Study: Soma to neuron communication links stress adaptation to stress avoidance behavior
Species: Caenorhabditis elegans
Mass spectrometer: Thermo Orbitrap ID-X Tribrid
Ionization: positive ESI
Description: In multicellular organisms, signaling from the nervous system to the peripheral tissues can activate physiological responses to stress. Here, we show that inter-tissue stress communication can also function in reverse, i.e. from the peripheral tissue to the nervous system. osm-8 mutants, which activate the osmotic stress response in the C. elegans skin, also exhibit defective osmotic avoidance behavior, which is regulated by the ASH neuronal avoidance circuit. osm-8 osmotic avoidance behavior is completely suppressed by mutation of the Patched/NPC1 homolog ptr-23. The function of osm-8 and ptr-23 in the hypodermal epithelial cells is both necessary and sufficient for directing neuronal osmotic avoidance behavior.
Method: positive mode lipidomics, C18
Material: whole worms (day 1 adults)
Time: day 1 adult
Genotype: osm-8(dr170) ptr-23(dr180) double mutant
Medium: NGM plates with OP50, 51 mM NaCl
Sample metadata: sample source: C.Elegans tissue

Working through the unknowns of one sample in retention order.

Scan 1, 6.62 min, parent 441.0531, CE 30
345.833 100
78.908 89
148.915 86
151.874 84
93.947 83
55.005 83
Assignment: Reads as inorganic or metal-containing ion.

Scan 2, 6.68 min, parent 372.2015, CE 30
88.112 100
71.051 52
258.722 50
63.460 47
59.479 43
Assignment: Best ion formula, uncertain: C18H30NO7+. Some main peaks are unassigned, so the spectrum may be mixed.

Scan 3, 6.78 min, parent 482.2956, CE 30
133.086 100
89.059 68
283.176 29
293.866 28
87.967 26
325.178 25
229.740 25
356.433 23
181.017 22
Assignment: Ion formula C22H44NO10+; adduct and structure open. This scan alone may not settle the call. The spectrum may be mixed.

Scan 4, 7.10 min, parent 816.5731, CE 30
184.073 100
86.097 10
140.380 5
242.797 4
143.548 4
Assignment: Best ion formula, uncertain: C44H83NO10P+. Another ion of the same compound would help confirm this. The spectrum may be mixed.
Annotated peaks: 86.097 C5H12N+; 184.073 C5H15NO4P+

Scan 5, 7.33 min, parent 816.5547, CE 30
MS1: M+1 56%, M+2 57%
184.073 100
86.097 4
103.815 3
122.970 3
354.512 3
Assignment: Best ion formula, uncertain: C47H79NO8P+.
Annotated peaks: 184.073 C5H15NO4P+

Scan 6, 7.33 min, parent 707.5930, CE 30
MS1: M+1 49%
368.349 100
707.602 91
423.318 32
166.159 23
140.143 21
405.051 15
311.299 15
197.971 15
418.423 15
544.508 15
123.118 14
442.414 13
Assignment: Fragments with one fitting formula: 166.159 C11H20N+, 140.143 C9H18N+. No formula scored well. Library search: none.

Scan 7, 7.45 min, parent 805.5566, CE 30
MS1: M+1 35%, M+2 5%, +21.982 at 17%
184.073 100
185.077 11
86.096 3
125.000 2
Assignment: [M+H]+ of PC 38:7, C46H78NO8P. What was isolated is the M+1 isotope of that ion.

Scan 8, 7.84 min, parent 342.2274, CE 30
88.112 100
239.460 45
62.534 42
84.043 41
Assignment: Best ion formula, uncertain: C18H32NO5+. Another ion of the same compound would help confirm this. The spectrum may be mixed.

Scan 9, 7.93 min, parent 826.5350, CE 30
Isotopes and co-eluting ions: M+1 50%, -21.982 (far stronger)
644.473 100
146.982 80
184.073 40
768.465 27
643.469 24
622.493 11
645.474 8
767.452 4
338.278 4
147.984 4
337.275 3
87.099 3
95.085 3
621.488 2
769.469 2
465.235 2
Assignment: Likely formula C46H78NO8P ([M+Na]+, ion C46H78NNaO8P+). Likely class: Glycerophospholipids. This scan alone may not settle the call.
Annotated peaks: 146.982 C2H5NaO4P+

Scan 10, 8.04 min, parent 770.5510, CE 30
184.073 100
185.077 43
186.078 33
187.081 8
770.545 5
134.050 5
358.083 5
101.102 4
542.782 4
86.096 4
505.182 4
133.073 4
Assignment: Tentatively the lipid PC 34:5 (C42H74NO8P, [M+NH4]+). What was isolated is the M+1 isotope of that ion.

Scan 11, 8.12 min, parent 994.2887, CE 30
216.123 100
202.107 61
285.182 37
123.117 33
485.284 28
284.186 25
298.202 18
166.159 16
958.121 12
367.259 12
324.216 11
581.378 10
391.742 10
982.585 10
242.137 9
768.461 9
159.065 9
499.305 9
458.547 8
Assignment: Fragments with one fitting formula: 166.159 C11H20N+, 159.065 C7H11O4+, 123.117 C9H15+. No formula scored well. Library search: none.

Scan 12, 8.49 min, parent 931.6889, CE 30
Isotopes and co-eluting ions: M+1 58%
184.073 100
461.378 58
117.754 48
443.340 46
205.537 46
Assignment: Tentatively the lipid PC 46:8 (C54H92NO8P, [M+NH4]+).
Annotated peaks: 184.073 C5H15NO4P+; 443.340 C31H43N2+; 461.378 C33H49O+

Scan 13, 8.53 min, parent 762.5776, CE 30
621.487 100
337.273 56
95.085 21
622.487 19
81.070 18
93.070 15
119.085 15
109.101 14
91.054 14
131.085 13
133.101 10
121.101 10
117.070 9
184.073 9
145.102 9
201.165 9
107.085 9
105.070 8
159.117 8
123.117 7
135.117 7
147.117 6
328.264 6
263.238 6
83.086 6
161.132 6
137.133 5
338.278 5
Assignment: Fragments with one fitting formula: 161.132 C12H17+, 133.101 C10H13+, 131.085 C10H11+, 123.117 C9H15+, 121.101 C9H13+, 119.085 C9H11+, 117.070 C9H9+, 109.101 C8H13+, 107.085 C8H11+, 105.070 C8H9+, 95.085 C7H11+, 93.070 C7H9+, 91.054 C7H7+, 83.086 C6H11+, 81.070 C6H9+. No formula scored well. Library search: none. The spectrum may be mixed.

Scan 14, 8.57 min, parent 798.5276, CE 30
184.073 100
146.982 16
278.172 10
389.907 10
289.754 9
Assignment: Best ion formula, uncertain: C43H77NO10P+. Likely class: Glycerophospholipids. The spectrum may be mixed.
Annotated peaks: 184.073 C5H15NO4P+

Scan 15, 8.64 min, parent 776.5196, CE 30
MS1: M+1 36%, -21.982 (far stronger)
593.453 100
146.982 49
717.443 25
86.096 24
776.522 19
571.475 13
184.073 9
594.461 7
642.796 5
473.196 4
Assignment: Tentatively the lipid PC 34:4 (C42H76NO8P, [M+Na]+).
Annotated peaks: 86.096 C5H12N+; 146.982 C2H5NaO4P+; 571.475 C40H61NO+•; 594.461 C33H66NNaO4P+; 717.443 C39H67NaO8P+ loss of C3H9N; 776.522 C42H76NNaO8P+ (precursor)

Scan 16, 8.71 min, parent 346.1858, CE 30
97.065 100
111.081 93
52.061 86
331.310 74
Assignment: Best ion formula, uncertain: C16H28NO7+. The spectrum may be mixed.
Annotated peaks: 97.065 C6H9O+; 111.081 C7H11O+

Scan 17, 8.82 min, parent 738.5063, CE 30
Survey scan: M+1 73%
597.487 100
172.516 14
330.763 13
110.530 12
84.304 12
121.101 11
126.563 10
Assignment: Ion formula C41H73NO8P+; adduct and structure open. Likely class: Glycerophospholipids.
Annotated peaks: 121.101 C9H13+; 597.487 C39H65O4+

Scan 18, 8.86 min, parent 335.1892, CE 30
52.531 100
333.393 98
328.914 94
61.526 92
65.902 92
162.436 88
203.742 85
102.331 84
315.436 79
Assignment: Best ion formula, uncertain: C15H28NO7+. What was isolated is the M+1 isotope of that ion.

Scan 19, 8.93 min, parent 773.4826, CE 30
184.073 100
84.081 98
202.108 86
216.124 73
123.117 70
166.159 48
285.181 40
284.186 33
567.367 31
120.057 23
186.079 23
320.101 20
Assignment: Fragments with one fitting formula: 166.159 C11H20N+, 123.117 C9H15+, 84.081 C5H10N+. Commonly read as 84.081 (lysine or pipecolate immonium), though other structures fit. No formula scored well. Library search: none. The spectrum may be mixed.
